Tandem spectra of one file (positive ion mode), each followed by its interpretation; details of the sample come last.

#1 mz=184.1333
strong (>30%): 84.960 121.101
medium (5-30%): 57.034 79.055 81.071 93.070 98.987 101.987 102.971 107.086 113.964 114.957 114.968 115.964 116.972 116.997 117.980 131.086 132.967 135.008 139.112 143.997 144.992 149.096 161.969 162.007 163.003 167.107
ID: C10H18NO2+; most likely C10H14O2 as [M+NH4]+. No structure assigned. Some main peaks are unassigned, so the spectrum may be mixed. It comes off at 2.8 min.

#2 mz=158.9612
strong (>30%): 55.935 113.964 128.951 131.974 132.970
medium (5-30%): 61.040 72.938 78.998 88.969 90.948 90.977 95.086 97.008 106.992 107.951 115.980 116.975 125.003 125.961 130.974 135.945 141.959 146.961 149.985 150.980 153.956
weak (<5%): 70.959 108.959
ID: Likely inorganic or metal-containing ion. It comes off at 2.9 min.

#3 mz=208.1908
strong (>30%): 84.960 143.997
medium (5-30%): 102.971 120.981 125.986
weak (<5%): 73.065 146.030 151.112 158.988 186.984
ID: Best ion formula, uncertain: C10H26NO3+. This ion alone may not settle the call. Some main peaks are unassigned, so the spectrum may be mixed. It comes off at 2.8 min.

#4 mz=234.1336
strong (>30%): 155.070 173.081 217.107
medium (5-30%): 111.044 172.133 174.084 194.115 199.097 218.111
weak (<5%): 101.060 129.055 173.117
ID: [M+NH4]+ of C10H16O5; a weak lead is Lactone G (AA-DEG), O=C1CCCCC(=O)OCCOCCO1 or something close to it. It comes off at 2.7 min.
Peak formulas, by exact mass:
- 111.044 = C6H7O2+ (C4H13NO3 lost)
- 129.055 = C6H9O3+ (C4H11NO2 lost)
- 155.070 = C8H11O3+ (C2H9NO2 lost)
- 172.133 = C9H18NO2+ (CH2O3 lost)
- 173.081 = C8H13O4+ (C2H7NO lost)
- 199.097 = C10H15O4+ (H2O + NH3 lost)
- 217.107 = C10H17O5+ (NH3 lost)
Structure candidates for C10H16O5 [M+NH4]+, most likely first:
- Lactone G (AA-DEG), O=C1CCCCC(=O)OCCOCCO1 (37%)
- none of these (63%)

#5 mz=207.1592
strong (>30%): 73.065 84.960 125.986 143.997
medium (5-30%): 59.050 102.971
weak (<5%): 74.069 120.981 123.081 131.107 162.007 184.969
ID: C10H23O4+; most likely C10H22O4 as [M+H]+. No structure assigned. Some main peaks are unassigned, so the spectrum may be mixed. It comes off at 2.7 min.

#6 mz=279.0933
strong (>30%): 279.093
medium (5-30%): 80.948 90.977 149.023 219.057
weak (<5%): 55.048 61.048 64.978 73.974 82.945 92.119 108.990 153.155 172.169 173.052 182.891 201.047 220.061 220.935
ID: Composition C18H16OP+; not identified further. A better scan would help confirm this. It comes off at 2.7 min.

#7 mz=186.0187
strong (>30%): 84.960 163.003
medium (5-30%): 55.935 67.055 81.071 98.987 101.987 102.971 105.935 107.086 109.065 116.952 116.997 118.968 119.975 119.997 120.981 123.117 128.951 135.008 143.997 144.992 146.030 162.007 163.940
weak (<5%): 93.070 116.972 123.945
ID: Likely inorganic or metal-containing ion. A better scan would help confirm this. It comes off at 2.8 min.

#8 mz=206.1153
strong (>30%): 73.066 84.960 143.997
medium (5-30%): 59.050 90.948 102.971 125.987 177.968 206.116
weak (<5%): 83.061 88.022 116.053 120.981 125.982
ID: Composition C10H17NNaO2+; not identified further. This ion alone may not settle the call. Some main peaks are unassigned, so the spectrum may be mixed. It comes off at 2.8 min.

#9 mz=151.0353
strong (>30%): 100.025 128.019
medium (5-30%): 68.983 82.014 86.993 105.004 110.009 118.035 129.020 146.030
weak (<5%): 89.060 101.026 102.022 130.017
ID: Likely magnesium adduct ion: MgC5H7N2O2+. It comes off at 2.9 min.

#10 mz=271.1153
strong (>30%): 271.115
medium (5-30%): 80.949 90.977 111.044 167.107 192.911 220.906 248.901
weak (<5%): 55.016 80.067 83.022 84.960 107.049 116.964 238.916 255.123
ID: Composition C11H20NaO6+; not identified further. This ion alone may not settle the call. It comes off at 2.8 min.

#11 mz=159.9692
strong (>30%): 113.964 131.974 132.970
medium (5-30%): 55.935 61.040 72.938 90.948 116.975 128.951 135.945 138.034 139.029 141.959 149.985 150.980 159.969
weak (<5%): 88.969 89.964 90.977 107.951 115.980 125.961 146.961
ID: Likely inorganic or metal-containing ion. It comes off at 2.7 min.

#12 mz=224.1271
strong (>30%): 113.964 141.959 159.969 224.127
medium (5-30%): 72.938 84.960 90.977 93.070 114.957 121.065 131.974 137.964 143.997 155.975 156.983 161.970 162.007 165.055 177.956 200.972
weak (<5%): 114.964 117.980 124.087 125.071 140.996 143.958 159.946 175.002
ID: Losses from the precursor: C3H9N to 165.055. Fragments with one fitting formula: 121.065 C8H9O+, 93.070 C7H9+. It comes off at 2.9 min.

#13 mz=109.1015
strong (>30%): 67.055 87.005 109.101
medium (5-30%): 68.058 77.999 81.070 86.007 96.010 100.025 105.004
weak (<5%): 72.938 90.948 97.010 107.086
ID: Composition C8H13+; not identified further. A better scan would help confirm this. It comes off at 2.7 min.

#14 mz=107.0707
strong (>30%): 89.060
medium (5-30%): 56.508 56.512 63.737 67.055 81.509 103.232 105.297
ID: Best ion formula, uncertain: C4H11O3+. A better scan would help confirm this. Some main peaks are unassigned, so the spectrum may be mixed. It comes off at 2.8 min.

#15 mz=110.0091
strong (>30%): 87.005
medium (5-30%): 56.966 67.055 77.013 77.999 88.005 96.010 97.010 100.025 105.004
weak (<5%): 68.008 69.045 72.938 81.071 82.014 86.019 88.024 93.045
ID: Likely magnesium adduct ion: MgC3H4NO2+. A better scan would help confirm this. It comes off at 2.9 min.

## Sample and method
Acquired on: Q Exactive
Study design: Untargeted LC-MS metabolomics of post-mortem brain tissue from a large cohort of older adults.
Run type: blank
Dataset: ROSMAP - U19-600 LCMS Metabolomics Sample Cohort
Tags: brain
